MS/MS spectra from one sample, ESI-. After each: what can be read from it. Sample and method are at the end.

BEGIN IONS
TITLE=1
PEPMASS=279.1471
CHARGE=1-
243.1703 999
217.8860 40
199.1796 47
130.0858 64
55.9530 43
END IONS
Tentatively Leucylleucine, CC(C)CC(N)C(=O)NC(CC(C)C)C(=O)O or a related isomer (C12H24N2O3, [M+Cl]-). (p = 0.56). Elutes at 372 s. Energy setting: 30.
Peaks:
130.0858 C6H12NO2- (C6H12ClNO lost)
199.1796 C11H23N2O- (CHClO2 lost)
243.1703 C12H23N2O3- (HCl lost)
Structure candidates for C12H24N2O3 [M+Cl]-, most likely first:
Leucylleucine, CC(C)CC(N)C(=O)NC(CC(C)C)C(=O)O, p=0.56
H-Ile-Leu-OH, CCC(C)C(N)C(=O)NC(CC(C)C)C(=O)O, p=0.09
Isoleucylisoleucine, CCC(C)C(N)C(=O)NC(C(=O)O)C(C)CC, p=0.08
H-Leu-Ile-OH, CCC(C)C(NC(=O)C(N)CC(C)C)C(=O)O, p=0.04
something else, p=0.23

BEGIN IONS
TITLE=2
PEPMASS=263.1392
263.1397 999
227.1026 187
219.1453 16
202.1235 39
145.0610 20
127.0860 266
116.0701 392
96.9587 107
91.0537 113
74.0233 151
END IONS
Fragments with one fitting formula: 116.0701 C5H10NO2-, 74.0233 C2H4NO2-. No confident formula. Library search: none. Elutes at 372 s. Energy setting: 30.

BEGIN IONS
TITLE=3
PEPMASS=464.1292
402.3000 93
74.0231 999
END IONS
Fragments with one fitting formula: 74.0231 C2H4NO2-. Tentative formulas, best first: C20H22N3O10- (score 0.25, explains 69%). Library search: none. The spectrum may be mixed. Elutes at 374 s. Energy setting: 30.

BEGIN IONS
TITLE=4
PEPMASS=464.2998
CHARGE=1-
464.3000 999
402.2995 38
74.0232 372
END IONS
[M-H]- of C26H43NO6; probably glycocholic acid, CC(CCC(=O)NCC(=O)O)C1CCC2C3C(O)CC4CC(O)CCC4(C)C3CC(O)C12C or a near isomer. Likely class: Steroids and steroid derivatives. (p = 0.85). Elutes at 375 s. Energy setting: 30.
Peaks:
74.0232 C2H4NO2-
402.2995 C25H40NO3- (CH2O3 lost)
464.3000 C26H42NO6- precursor
Structure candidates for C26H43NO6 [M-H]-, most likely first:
glycohyocholic acid, CC(CCC(=O)NCC(=O)O)C1CCC2C3C(O)C(O)C4CC(O)CCC4(C)C3CCC12C, p=0.16
glycocholic acid, CC(CCC(=O)NCC(=O)O)C1CCC2C3C(O)CC4CC(O)CCC4(C)C3CC(O)C12C, p=0.15
CC(CCC(=O)NCC(=O)O)C1CCC2C3(O)CCC4CC(O)CCC4(C)C3CC(O)C12C, p=0.03
something else, p=0.66

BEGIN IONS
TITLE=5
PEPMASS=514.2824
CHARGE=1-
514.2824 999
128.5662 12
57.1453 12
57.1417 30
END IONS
Ion formula probably C26H44NO7S-. A better scan would help confirm this. Elutes at 378 s. Energy setting: 30.

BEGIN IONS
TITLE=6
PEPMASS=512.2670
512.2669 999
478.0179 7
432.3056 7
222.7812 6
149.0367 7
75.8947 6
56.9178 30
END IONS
Ion formula probably C26H42NO7S-. Elutes at 380 s. Energy setting: 30.

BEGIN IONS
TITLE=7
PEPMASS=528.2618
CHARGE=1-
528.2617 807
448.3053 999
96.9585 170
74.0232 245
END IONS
Tentatively CC(CCC(=O)NCC(=O)O)C1CCC2C3C(O)CC4CC(OS(=O)(=O)O)CCC4(C)C3CCC12C or a related isomer (C26H43NO8S, [M-H]-). Likely class: Steroids and steroid derivatives. (p = 0.51). Elutes at 383 s. Energy setting: 30.
Peaks:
74.0232 C2H4NO2-
96.9585 HO4S-
448.3053 C26H42NO5- (SO3 lost)
528.2617 C26H42NO8S- precursor
Structure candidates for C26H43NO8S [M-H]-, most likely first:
CC(CCC(=O)NCC(=O)O)C1CCC2C3C(O)CC4CC(OS(=O)(=O)O)CCC4(C)C3CCC12C, p=0.28
glycochenodeoxycholic acid 7-sulfate, CC(CCC(=O)NCC(=O)O)C1CCC2C3C(OS(=O)(=O)O)CC4CC(O)CCC4(C)C3CCC12C, p=0.12
glycodeoxycholic acid 3-sulfate, CC(CCC(=O)NCC(=O)O)C1CCC2C3CCC4CC(OS(=O)(=O)O)CCC4(C)C3CC(O)C12C, p=0.05
something else, p=0.55

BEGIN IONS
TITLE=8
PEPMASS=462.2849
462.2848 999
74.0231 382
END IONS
Likely formula C26H41NO6 ([M-H]-, ion C26H40NO6-). (p = 0.75). Elutes at 383 s. Energy setting: 30.
Peaks:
74.0231 C2H4NO2-
462.2848 C26H40NO6- precursor
Structure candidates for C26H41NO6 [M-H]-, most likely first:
7-oxo-glycodeoxycholate, CC(CCC(=O)NCC(=O)O)C1CCC2C3C(=O)CC4CC(O)CCC4(C)C3CC(O)C12C, p=0.30
CC(CCC(=O)NCC(=O)O)C1CCC2C3C(O)CC4CC(=O)CCC4(C)C3CC(O)C12C (in silico), p=0.03
something else, p=0.67

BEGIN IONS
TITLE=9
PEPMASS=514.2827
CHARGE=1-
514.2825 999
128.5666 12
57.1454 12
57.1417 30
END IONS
Ion formula probably C26H44NO7S-. A better scan would help confirm this. Elutes at 385 s. Energy setting: 30.

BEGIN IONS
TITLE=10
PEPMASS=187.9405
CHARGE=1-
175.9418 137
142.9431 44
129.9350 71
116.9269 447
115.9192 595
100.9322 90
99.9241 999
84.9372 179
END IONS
Reads as inorganic or metal-containing ion. (p = 0.80). Elutes at 387 s. Energy setting: 30.

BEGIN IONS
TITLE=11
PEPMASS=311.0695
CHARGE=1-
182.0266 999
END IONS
Tentatively Acetaminophen mercapturate, CC(=O)Nc1ccc(O)c(SCC(NC(C)=O)C(=O)O)c1 (C13H16N2O5S, [M-H]-). (p = 0.69). Elutes at 389 s. Energy setting: 30.
Peaks:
182.0266 C8H8NO2S- (C5H7NO3 lost)
Structure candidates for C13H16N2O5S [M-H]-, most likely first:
Acetaminophen mercapturate, CC(=O)Nc1ccc(O)c(SCC(NC(C)=O)C(=O)O)c1, p=0.69
something else, p=0.31

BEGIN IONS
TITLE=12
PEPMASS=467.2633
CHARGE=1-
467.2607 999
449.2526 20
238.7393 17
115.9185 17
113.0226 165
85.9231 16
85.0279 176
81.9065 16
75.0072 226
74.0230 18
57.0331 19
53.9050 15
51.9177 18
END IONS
Tentatively Androstanediol glucuronide, CC12CCC3C(CCC4CC(OC5OC(C(=O)O)C(O)C(O)C5O)CCC43C)C1CCC2O or a related isomer (C25H40O8, [M-H]-). (p = 0.52). Elutes at 391 s. Energy setting: 30.
Peaks:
57.0331 C3H5O-
75.0072 C2H3O3-
85.0279 C4H5O2-
113.0226 C5H5O3-
449.2526 C25H37O7- (H2O lost)
467.2607 C25H39O8- precursor
Structure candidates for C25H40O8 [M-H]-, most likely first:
Androstanediol glucuronide, CC12CCC3C(CCC4CC(OC5OC(C(=O)O)C(O)C(O)C5O)CCC43C)C1CCC2O, p=0.38
3alpha-hydroxy-5alpha-androstane 17-O-(beta-glucuronate), CC12CCC(O)CC1CCC1C2CCC2(C)C(OC3OC(C(=O)O)C(O)C(O)C3O)CCC12, p=0.22
something else, p=0.40

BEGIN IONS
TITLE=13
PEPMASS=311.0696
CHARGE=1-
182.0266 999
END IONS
Likely formula C13H16N2O5S ([M-H]-, ion C13H15N2O5S-). A better scan would help confirm this. (p = 0.75). Elutes at 392 s. Energy setting: 30.
Peaks:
182.0266 C8H8NO2S- (C5H7NO3 lost)
Structure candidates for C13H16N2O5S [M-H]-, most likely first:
Acetaminophen mercapturate, CC(=O)Nc1ccc(O)c(SCC(NC(C)=O)C(=O)O)c1, p=0.39
something else, p=0.61

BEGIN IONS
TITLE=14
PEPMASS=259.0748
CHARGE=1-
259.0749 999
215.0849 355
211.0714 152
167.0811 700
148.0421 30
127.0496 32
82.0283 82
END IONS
[M-H]- of C10H16N2O4S; probably PyroGlu-Met, CSCCC(NC(=O)C1CCC(=O)N1)C(=O)O or a near isomer. Likely class: Carboxylic acids and derivatives. (p = 0.71). Elutes at 393 s. Energy setting: 30.
Peaks:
82.0283 C4H4NO- (C6H11NO3S lost)
127.0496 C5H7N2O2- (C5H8O2S lost)
148.0421 C5H10NO2S- (C5H5NO2 lost)
167.0811 C8H11N2O2- (C2H4O2S lost)
211.0714 C9H11N2O4- (CH4S lost)
215.0849 C9H15N2O2S- (CO2 lost)
259.0749 C10H15N2O4S- precursor
Structure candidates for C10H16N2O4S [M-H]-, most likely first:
PyroGlu-Met, CSCCC(NC(=O)C1CCC(=O)N1)C(=O)O, p=0.71
something else, p=0.29

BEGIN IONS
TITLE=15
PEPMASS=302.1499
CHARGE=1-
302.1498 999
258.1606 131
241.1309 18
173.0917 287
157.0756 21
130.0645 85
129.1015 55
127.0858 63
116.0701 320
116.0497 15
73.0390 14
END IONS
[M-H]- of C16H21N3O3; probably tryptophylvaline, CC(C)C(NC(=O)C(N)Cc1c[nH]c2ccccc12)C(=O)O or a near isomer. (p = 0.72). Elutes at 394 s. Energy setting: 30.
Peaks:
73.0390 C2H5N2O-
116.0497 C8H6N- (C8H14N2O3 lost)
116.0701 C5H10NO2- (C11H10N2O lost)
127.0858 C6H11N2O- (C10H9NO2 lost)
129.1015 C6H13N2O- (C10H7NO2 lost)
130.0645 C9H8N- (C7H12N2O3 lost)
157.0756 C10H9N2- (C6H11NO3 lost)
173.0917 C7H13N2O3- (C9H7N lost)
241.1309 C15H17N2O- (CH3NO2 lost)
302.1498 C16H20N3O3- precursor
Structure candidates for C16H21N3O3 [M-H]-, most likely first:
tryptophylvaline, CC(C)C(NC(=O)C(N)Cc1c[nH]c2ccccc12)C(=O)O, p=0.72
something else, p=0.28

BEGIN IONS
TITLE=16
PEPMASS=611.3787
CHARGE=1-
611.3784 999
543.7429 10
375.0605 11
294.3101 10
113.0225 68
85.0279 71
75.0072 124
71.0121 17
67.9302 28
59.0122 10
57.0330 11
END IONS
Ion formula probably C33H55O10-. (p = 0.60). Elutes at 397 s. Energy setting: 30.
Peaks:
57.0330 C3H5O-
59.0122 C2H3O2-
71.0121 C3H3O2-
75.0072 C2H3O3-
85.0279 C4H5O2-
113.0225 C5H5O3-
611.3784 C33H55O10- precursor
Structure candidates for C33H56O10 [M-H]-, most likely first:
cholestane-3,7,12,25-tetrol-3-glucuronide, CC(CCCC(C)(C)O)C1CCC2C3C(O)CC4CC(OC5OC(C(=O)O)C(O)C(O)C5O)CCC4(C)C3CC(O)C12C, p=0.14
CC(C)C(CCC(C)C1CC(O)C2C3CC(O)C4CC(O)CCC4(C)C3CCC12C)OC1OC(C(=O)O)C(O)C(O)C1O (in silico), p=0.06
something else, p=0.80

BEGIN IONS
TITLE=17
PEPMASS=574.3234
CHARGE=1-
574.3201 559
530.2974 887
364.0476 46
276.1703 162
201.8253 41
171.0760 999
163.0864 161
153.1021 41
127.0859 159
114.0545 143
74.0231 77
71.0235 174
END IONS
Fragments with one fitting formula: 114.0545 C5H8NO2-, 74.0231 C2H4NO2-, 71.0235 C2H3N2O-. No confident formula. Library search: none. Elutes at 398 s. Energy setting: 30.

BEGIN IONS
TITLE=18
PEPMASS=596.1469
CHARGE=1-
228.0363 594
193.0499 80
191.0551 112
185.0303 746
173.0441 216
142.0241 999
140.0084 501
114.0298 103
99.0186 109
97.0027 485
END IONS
Fragments with one fitting formula: 99.0186 C3H3N2O2-. Tentative formulas, best first: C21H31N3O15P- (score 0.08, explains 96%). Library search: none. Elutes at 399 s. Energy setting: 30.

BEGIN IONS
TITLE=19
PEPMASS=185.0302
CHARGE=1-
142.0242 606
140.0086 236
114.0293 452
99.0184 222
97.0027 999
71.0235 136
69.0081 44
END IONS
Ion formula probably C5H5N4O4-. (p = 0.80). Elutes at 399 s. Energy setting: 30.
Peaks:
69.0081 C2HN2O- (C3H4N2O3 lost)
71.0235 C2H3N2O- (C3H2N2O3 lost)
97.0027 C3HN2O2- (C2H4N2O2 lost)
99.0184 C3H3N2O2- (C2H2N2O2 lost)
114.0293 C3H4N3O2- (C2HNO2 lost)
140.0086 C4H2N3O3- (CH3NO lost)
142.0242 C4H4N3O3- (HNCO lost)

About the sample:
Organism: Homo sapiens
Mass spectrometer: Thermo Q Exactive Plus Orbitrap
Method: HILIC, negative mode
Material: jejunum lumen supernatant
Time: time point 16
Run details: factor: Time point 16
Title: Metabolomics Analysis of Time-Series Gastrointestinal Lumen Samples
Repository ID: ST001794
